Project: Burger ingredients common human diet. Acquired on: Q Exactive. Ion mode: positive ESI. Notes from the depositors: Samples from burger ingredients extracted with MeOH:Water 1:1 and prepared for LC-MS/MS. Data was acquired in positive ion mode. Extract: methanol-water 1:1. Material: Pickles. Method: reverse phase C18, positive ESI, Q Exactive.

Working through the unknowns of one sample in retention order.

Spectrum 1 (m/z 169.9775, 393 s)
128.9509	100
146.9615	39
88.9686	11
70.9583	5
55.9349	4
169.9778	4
Likely inorganic or metal-containing ion. Confidence 0.80.

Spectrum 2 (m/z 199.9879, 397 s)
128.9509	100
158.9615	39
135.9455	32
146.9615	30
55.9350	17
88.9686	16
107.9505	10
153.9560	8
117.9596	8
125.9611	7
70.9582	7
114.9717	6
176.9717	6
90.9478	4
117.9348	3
Likely inorganic or metal-containing ion. Confidence 0.80.

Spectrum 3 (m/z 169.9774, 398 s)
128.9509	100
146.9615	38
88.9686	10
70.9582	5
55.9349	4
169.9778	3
Likely inorganic or metal-containing ion. Confidence 0.80.

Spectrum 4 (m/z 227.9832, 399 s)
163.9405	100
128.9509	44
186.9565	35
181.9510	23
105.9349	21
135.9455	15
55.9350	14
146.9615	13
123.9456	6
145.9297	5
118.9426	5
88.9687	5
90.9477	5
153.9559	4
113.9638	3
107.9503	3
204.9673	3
Likely inorganic or metal-containing ion. Confidence 0.80.

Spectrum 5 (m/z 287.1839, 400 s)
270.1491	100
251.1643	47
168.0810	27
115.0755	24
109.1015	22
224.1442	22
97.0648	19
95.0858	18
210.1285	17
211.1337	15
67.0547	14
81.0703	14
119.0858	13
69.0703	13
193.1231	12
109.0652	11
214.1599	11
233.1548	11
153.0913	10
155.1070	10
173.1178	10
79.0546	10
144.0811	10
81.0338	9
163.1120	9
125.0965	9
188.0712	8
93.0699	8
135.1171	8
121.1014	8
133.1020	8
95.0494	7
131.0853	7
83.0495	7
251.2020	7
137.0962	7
Ion C15H27O5+, likely [M+H]+ of C15H26O5; structure open. Confidence 0.76.
Peak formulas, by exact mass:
251.1643 = C15H23O3+
233.1548 = C15H21O2+
211.1337 = C12H19O3+
193.1231 = C12H17O2+
173.1178 = C9H17O3+
155.1070 = C9H15O2+
153.0913 = C9H13O2+
137.0962 = C9H13O+
131.0853 = C10H11+
125.0965 = C8H13O+
119.0858 = C9H11+
115.0755 = C6H11O2+
109.1015 = C8H13+
109.0652 = C7H9O+
97.0648 = C6H9O+
95.0858 = C7H11+
95.0494 = C6H7O+
93.0699 = C7H9+
83.0495 = C5H7O+
81.0703 = C6H9+
81.0338 = C5H5O+
79.0546 = C6H7+
69.0703 = C5H9+
67.0547 = C5H7+

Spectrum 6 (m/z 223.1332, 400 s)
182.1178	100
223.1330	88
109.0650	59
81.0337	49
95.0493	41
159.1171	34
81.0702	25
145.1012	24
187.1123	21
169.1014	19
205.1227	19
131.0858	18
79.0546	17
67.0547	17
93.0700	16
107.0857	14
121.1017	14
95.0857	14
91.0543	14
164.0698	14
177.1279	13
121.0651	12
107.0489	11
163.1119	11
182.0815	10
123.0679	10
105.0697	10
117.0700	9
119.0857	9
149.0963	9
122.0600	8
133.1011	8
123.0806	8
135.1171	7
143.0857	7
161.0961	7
Ion formula C13H19O3+; adduct and structure open. Confidence 1.00.
Peak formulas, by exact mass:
223.1330 = precursor
205.1227 = C13H17O2+
187.1123 = C13H15O+
177.1279 = C12H17O+
169.1014 = C13H13+
163.1119 = C11H15O+
161.0961 = C11H13O+
159.1171 = C12H15+
149.0963 = C10H13O+
145.1012 = C11H13+
143.0857 = C11H11+
131.0858 = C10H11+
123.0806 = C8H11O+
121.0651 = C8H9O+
119.0857 = C9H11+
117.0700 = C9H9+
109.0650 = C7H9O+
107.0857 = C8H11+
107.0489 = C7H7O+
105.0697 = C8H9+
95.0857 = C7H11+
95.0493 = C6H7O+
93.0700 = C7H9+
91.0543 = C7H7+
81.0702 = C6H9+
81.0337 = C5H5O+
79.0546 = C6H7+
67.0547 = C5H7+

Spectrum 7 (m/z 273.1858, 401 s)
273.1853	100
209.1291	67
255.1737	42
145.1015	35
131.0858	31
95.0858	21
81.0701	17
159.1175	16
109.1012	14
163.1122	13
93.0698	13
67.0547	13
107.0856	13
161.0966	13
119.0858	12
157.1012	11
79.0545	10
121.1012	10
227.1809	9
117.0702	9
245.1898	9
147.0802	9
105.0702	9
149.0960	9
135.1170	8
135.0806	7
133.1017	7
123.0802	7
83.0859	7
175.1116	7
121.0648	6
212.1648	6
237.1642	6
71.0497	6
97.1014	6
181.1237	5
Ion formula probably C18H25O2+. Confidence 0.84.
Peak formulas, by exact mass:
273.1853 = precursor
255.1737 = C18H23O+
245.1898 = C17H25O+
237.1642 = C18H21+
175.1116 = C12H15O+
163.1122 = C11H15O+
161.0966 = C11H13O+
159.1175 = C12H15+
157.1012 = C12H13+
149.0960 = C10H13O+
147.0802 = C10H11O+
145.1015 = C11H13+
135.0806 = C9H11O+
131.0858 = C10H11+
123.0802 = C8H11O+
121.0648 = C8H9O+
119.0858 = C9H11+
117.0702 = C9H9+
109.1012 = C8H13+
107.0856 = C8H11+
105.0702 = C8H9+
97.1014 = C7H13+
95.0858 = C7H11+
93.0698 = C7H9+
83.0859 = C6H11+
81.0701 = C6H9+
79.0545 = C6H7+
71.0497 = C4H7O+
67.0547 = C5H7+

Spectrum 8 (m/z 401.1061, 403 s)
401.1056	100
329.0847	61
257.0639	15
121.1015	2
Ion formula probably C15H22NaO11+. Confidence 0.76.
Peak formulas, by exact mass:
401.1056 = precursor
329.0847 = C12H18NaO9+
257.0639 = C9H14NaO7+

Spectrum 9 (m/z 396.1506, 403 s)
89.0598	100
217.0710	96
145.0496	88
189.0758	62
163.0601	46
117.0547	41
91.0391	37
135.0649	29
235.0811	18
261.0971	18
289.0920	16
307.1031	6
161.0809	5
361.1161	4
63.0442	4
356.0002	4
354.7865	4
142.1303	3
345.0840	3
[M+NH4]+ of C15H22O11; best candidate, uncertain: CC(O)C(=O)OC(C)C(=O)OC(C)C(=O)OC(C)C(=O)OC(C)C(=O)O. Class: Carboxylic acids and derivatives. Confidence 0.63.
Chance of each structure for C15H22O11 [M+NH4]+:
CC(O)C(=O)OC(C)C(=O)OC(C)C(=O)OC(C)C(=O)OC(C)C(=O)O 63%
not listed 37%
Peak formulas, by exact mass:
307.1031 = C12H19O9+
289.0920 = C12H17O8+
261.0971 = C11H17O7+
235.0811 = C9H15O7+
217.0710 = C9H13O6+
189.0758 = C8H13O5+
163.0601 = C6H11O5+
161.0809 = C7H13O4+
145.0496 = C6H9O4+
135.0649 = C5H11O4+
117.0547 = C5H9O3+
91.0391 = C3H7O3+
89.0598 = C4H9O2+
63.0442 = C2H7O2+

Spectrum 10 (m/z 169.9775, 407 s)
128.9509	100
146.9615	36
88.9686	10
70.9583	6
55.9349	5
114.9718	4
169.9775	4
Likely inorganic or metal-containing ion. Confidence 0.80.

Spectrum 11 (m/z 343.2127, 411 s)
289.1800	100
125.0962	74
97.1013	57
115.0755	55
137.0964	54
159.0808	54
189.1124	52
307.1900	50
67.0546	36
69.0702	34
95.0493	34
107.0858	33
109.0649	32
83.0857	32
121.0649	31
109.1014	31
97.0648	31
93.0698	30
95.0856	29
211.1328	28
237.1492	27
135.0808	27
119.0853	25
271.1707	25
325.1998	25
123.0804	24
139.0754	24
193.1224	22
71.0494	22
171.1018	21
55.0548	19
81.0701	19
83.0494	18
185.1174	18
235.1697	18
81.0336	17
Ion C18H31O6+, likely [M+H]+ of C18H30O6; structure open. Confidence 0.77.
Peak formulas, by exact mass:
307.1900 = C18H27O4+
289.1800 = C18H25O3+
271.1707 = C18H23O2+
237.1492 = C14H21O3+
235.1697 = C15H23O2+
211.1328 = C12H19O3+
193.1224 = C12H17O2+
189.1124 = C9H17O4+
185.1174 = C10H17O3+
171.1018 = C9H15O3+
159.0808 = C11H11O+
139.0754 = C8H11O2+
137.0964 = C9H13O+
135.0808 = C9H11O+
125.0962 = C8H13O+
123.0804 = C8H11O+
121.0649 = C8H9O+
119.0853 = C9H11+
115.0755 = C6H11O2+
109.1014 = C8H13+
109.0649 = C7H9O+
107.0858 = C8H11+
97.1013 = C7H13+
97.0648 = C6H9O+
95.0856 = C7H11+
95.0493 = C6H7O+
93.0698 = C7H9+
83.0857 = C6H11+
83.0494 = C5H7O+
81.0701 = C6H9+
81.0336 = C5H5O+
71.0494 = C4H7O+
69.0702 = C5H9+
67.0546 = C5H7+
55.0548 = C4H7+

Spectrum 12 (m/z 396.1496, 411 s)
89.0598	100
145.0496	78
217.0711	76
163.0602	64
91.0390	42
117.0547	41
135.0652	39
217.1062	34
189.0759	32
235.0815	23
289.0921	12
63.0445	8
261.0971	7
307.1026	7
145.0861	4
[M+NH4]+ of C15H22O11; best candidate, uncertain: CC(O)C(=O)OC(C)C(=O)OC(C)C(=O)OC(C)C(=O)OC(C)C(=O)O. Class: Carboxylic acids and derivatives. Confidence 0.64.
Chance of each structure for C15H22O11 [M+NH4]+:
CC(O)C(=O)OC(C)C(=O)OC(C)C(=O)OC(C)C(=O)OC(C)C(=O)O 64%
not listed 36%
Peak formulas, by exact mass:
307.1026 = C12H19O9+
289.0921 = C12H17O8+
261.0971 = C11H17O7+
235.0815 = C9H15O7+
217.0711 = C9H13O6+
189.0759 = C8H13O5+
163.0602 = C6H11O5+
145.0496 = C6H9O4+
135.0652 = C5H11O4+
117.0547 = C5H9O3+
91.0390 = C3H7O3+
89.0598 = C4H9O2+
63.0445 = C2H7O2+

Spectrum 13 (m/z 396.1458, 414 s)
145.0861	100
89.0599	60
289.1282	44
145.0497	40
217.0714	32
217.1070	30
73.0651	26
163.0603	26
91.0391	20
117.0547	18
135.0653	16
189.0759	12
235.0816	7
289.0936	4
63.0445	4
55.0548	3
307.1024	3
Fragments with one fitting formula: 163.0603 C6H11O5+, 145.0861 C7H13O3+, 145.0497 C6H9O4+, 117.0547 C5H9O3+, 91.0391 C3H7O3+, 89.0599 C4H9O2+, 73.0651 C4H9O+.

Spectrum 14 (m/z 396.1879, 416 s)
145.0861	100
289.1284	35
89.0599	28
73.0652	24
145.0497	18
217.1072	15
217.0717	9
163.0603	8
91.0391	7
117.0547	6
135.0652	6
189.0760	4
Ion C16H30NO10+, likely [M+NH4]+ of C16H26O10; structure open. Class: Carboxylic acids and derivatives. Confidence 0.77.
Chance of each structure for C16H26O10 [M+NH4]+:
CC(O)C(=O)OC(C)C(=O)OC(C)C(=O)OC(C)C(=O)OC(C)C(C)O (in silico) 18%
not listed 82%
Peak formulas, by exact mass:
289.1284 = C13H21O7+
217.1072 = C10H17O5+
217.0717 = C9H13O6+
163.0603 = C6H11O5+
145.0861 = C7H13O3+
145.0497 = C6H9O4+
135.0652 = C5H11O4+
117.0547 = C5H9O3+
91.0391 = C3H7O3+
89.0599 = C4H9O2+
73.0652 = C4H9O+

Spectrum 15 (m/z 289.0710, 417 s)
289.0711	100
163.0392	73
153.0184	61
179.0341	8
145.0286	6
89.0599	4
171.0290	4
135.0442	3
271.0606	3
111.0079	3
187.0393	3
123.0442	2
Likely Eriodictyol, O=C1CC(c2ccc(O)c(O)c2)Oc2cc(O)cc(O)c21 or a close isomer (C15H12O6, [M+H]+). Class: Linear 1,3-diarylpropanoids. Confidence 0.89.
Chance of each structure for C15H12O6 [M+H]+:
Eriodictyol, O=C1CC(c2ccc(O)c(O)c2)Oc2cc(O)cc(O)c21 47%
2',3,4,4',6'-pentahydroxychalcone, O=C(C=Cc1ccc(O)c(O)c1)c1c(O)cc(O)cc1O 22%
not listed 31%
Peak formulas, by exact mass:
289.0711 = precursor
271.0606 = C15H11O5+
179.0341 = C9H7O4+
171.0290 = C7H7O5+
163.0392 = C9H7O3+
153.0184 = C7H5O4+
145.0286 = C9H5O2+
135.0442 = C8H7O2+

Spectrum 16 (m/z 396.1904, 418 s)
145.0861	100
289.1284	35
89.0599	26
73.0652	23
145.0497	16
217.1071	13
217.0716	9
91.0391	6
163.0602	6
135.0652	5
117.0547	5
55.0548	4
Fragments with one fitting formula: 145.0861 C7H13O3+, 145.0497 C6H9O4+, 91.0391 C3H7O3+, 89.0599 C4H9O2+, 73.0652 C4H9O+.
